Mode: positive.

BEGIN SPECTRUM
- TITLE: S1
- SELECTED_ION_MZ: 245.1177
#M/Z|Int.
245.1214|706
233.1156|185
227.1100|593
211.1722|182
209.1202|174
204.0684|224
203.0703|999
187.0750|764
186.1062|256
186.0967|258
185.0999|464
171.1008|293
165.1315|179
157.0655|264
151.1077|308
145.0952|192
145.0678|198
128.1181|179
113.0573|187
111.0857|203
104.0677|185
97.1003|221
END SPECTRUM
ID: Neutral losses: C3H6 to 203.0703. Fragments with one fitting formula: 151.1077 C5H15N2O3+, 97.1003 C7H13+. It comes off at 2.9 min.

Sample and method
Listed for the study as a whole: Homo sapiens, environmental samples
MS platform: maXis
Preparation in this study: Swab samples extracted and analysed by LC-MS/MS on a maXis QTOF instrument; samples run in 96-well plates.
Material: house floor surface
Study: Amazon skin and environmental samples
Tags: Amazon, skin, environment
Repository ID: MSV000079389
